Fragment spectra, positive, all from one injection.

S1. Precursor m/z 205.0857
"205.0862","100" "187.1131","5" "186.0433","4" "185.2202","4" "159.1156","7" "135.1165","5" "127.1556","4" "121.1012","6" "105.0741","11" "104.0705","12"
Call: The ion is C12H13O3+. A better scan would help confirm this. Eluted at 9.0 min.

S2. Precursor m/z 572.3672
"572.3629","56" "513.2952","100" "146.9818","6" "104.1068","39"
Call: Losses from the precursor: C3H9N to 513.2952. Tentative formulas, best first: C28H56NNaO7P+ 0.84. The first would be C28H56NO7P as [M+Na]+. If C28H56NNaO7P+: assigned ions: 513.2952 C25H47NaO7P+, 146.9818 C2H5NaO4P+, 104.1068 C5H14NO+. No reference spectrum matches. Eluted at 9.3 min.

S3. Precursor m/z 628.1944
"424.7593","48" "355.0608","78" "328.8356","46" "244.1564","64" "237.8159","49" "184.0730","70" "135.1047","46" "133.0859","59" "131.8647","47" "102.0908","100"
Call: Likely siloxane background ion. A better scan would help confirm this. Eluted at 10.1 min.

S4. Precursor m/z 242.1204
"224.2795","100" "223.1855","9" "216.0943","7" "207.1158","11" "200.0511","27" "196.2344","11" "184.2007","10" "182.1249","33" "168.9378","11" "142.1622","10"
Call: Ion formula probably C12H20NO2S+. A better scan would help confirm this. Much of the strong signal is not assigned to this ion. Eluted at 9.9 min.

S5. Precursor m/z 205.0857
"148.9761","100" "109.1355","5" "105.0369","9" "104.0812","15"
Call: Ion formula probably C12H13O3+. A better scan would help confirm this. Much of the strong signal is not assigned to this ion. Eluted at 10.5 min.

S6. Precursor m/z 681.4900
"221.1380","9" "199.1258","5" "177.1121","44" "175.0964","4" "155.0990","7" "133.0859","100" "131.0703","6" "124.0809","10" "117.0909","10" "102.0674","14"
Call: By mass alone: 133.0859 C6H13O3+, 131.0703 C6H11O3+, 117.0909 C6H13O2+. Often a marker: 133.0859 (polyethylene glycol unit); isomers are possible. Formula: undetermined. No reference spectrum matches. Eluted at 10.1 min.

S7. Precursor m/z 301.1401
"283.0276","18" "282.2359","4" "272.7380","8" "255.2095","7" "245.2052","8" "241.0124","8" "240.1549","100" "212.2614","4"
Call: Ion formula probably C16H22NaO4+. A better scan would help confirm this. Eluted at 9.2 min.

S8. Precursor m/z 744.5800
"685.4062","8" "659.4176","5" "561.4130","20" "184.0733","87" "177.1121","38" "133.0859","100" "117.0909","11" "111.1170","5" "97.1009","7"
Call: By mass alone: 133.0859 C6H13O3+, 117.0909 C6H13O2+, 97.1009 C7H13+. Often a marker: 133.0859 (polyethylene glycol unit); isomers are possible. Formula: undetermined. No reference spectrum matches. Eluted at 10.0 min.

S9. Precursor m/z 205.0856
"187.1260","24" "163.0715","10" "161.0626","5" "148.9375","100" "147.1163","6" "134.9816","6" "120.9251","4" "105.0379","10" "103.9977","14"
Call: Ion formula probably C12H13O3+. A better scan would help confirm this. Much of the strong signal is not assigned to this ion. Eluted at 9.9 min.

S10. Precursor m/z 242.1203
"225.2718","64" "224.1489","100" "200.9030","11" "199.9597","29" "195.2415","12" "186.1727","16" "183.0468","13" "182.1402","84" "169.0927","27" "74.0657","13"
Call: Ion formula probably C12H20NO2S+. A better scan would help confirm this. Much of the strong signal is not assigned to this ion. Eluted at 9.6 min.

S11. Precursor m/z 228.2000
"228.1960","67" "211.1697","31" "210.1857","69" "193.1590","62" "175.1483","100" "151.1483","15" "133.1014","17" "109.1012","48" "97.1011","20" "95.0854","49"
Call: Formula: undetermined. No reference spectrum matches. Eluted at 10.2 min.

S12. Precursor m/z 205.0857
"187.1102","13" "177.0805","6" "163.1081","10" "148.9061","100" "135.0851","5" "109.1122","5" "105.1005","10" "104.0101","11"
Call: Ion formula probably C12H13O3+. A better scan would help confirm this. Much of the strong signal is not assigned to this ion. Eluted at 9.5 min.

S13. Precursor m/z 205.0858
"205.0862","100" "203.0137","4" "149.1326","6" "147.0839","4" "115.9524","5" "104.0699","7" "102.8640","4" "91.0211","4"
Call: Ion formula probably C12H13O3+. A better scan would help confirm this. Eluted at 10.1 min.

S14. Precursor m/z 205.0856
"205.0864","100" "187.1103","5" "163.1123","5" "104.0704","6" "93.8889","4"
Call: Ion formula probably C12H13O3+. Eluted at 8.8 min.

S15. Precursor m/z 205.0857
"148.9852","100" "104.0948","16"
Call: Ion formula probably C12H13O3+. A better scan would help confirm this. Much of the strong signal is not assigned to this ion. Eluted at 9.0 min.

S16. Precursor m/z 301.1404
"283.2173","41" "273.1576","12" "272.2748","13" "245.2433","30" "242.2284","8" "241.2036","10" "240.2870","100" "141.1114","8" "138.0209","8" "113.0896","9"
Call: The ion is C16H22NaO4+. Another ion of the same compound would help confirm this. Eluted at 10.5 min.

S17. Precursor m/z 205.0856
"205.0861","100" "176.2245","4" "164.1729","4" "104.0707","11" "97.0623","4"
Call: Ion formula probably C12H13O3+. A better scan would help confirm this. Eluted at 9.9 min.

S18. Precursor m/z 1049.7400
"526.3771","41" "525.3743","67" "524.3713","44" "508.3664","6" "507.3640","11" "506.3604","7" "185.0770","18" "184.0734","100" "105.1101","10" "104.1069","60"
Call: The ion is C52H109N2O14P2+. The selected precursor is its M+2 isotope peak. Eluted at 9.1 min.

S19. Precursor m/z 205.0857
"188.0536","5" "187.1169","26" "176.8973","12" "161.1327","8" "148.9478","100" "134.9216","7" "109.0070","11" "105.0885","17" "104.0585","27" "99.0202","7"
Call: Ion formula probably C12H13O3+. A better scan would help confirm this. Much of the strong signal is not assigned to this ion. Eluted at 10.3 min.

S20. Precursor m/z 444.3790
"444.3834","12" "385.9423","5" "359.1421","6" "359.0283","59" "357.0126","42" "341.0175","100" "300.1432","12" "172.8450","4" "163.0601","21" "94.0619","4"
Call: Likely siloxane background ion. Eluted at 10.2 min.

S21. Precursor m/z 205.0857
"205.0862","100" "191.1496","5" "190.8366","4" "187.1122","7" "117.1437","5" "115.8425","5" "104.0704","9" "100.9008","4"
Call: Ion formula probably C12H13O3+. A better scan would help confirm this. Eluted at 10.5 min.

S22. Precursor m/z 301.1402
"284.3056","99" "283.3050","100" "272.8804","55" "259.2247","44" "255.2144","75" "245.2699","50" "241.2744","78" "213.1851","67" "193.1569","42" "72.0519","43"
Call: Ion formula probably C16H22NaO4+. Eluted at 10.1 min.

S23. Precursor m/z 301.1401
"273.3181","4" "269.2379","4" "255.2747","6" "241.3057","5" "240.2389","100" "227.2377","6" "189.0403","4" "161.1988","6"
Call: The ion is C16H22NaO4+. Another ion of the same compound would help confirm this. Eluted at 9.6 min.

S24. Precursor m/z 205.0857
"205.0862","100" [C12H13O3+ precursor] "121.1009","5" [C9H13+ loss of C3O3] "118.9224","4"
Call: Ion formula probably C12H13O3+. A better scan would help confirm this. Eluted at 10.3 min.
Chance of each structure for C12H12O3 [M+H]+: 3-(4-ethoxy-3-methoxyphenyl)prop-2-ynal, CCOc1ccc(C#CC=O)cc1OC 0.08; 7-hydroxy-2,3-dimethyl-4H-chromene-4-carbaldehyde, CC1=C(C)C(C=O)c2ccc(O)cc2O1 0.05; none of these 0.87

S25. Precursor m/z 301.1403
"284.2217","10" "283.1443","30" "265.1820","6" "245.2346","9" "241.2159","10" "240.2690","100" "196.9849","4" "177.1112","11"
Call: Ion formula probably C16H22NaO4+. A better scan would help confirm this. Eluted at 9.9 min.

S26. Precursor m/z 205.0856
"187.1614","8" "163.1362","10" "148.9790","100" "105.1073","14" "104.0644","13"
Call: Ion formula probably C12H13O3+. A better scan would help confirm this. Much of the strong signal is not assigned to this ion. Eluted at 9.7 min.

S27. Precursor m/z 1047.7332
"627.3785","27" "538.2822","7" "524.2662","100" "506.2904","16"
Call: Ion formula probably C52H109N2O14P2+. Much of the strong signal is not assigned to this ion. Eluted at 9.1 min.

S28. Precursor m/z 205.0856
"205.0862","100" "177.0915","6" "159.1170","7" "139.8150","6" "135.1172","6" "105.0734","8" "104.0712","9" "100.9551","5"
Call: Ion formula probably C12H13O3+. A better scan would help confirm this. Eluted at 9.7 min.

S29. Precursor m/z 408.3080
"408.3026","9" "340.8251","8" "334.2708","100" [C19H37NNaO2+ loss of C3H6O2] "328.8376","6" "322.8167","46" "306.8526","6" "266.1725","7" [C13H25NNaO3+ loss of C9H18O] "250.1767","7" "137.0185","26" "107.9668","5"
Call: Ion formula probably C22H43NNaO4+. Another ion of the same compound would help confirm this. Eluted at 9.8 min.

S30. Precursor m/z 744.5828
"177.1121","30" [C8H17O4+] "133.0859","100" [C6H13O3+] "131.0702","5" [C6H11O3+] "117.0909","14" [C6H13O2+] "111.1168","5" [C8H15+] "97.1010","8" [C7H13+]
Call: Tentatively CCCCCCCCCCCCCCCCOCCOCCOCCOCCOCCOCCOCCOCCOCCOCCOCCO or a related isomer (C38H78O12, [M+NH4]+). Likely class: Organooxygen compounds. A better scan would help confirm this. Eluted at 9.8 min.
Chance of each structure for C38H78O12 [M+NH4]+: CCCCCCCCCCCCCCCCOCCOCCOCCOCCOCCOCCOCCOCCOCCOCCOCCO 0.55; none of these 0.45

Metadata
Species: Homo sapiens
MS platform: LTQ Velos ETD
Study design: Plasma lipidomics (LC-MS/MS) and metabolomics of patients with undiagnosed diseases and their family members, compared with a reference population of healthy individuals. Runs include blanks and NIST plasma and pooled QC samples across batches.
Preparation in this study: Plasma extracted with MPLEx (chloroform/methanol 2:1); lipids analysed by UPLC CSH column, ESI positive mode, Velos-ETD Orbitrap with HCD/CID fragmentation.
Method: LC-MS/MS lipidomics, positive mode
Material: blood plasma
Clinical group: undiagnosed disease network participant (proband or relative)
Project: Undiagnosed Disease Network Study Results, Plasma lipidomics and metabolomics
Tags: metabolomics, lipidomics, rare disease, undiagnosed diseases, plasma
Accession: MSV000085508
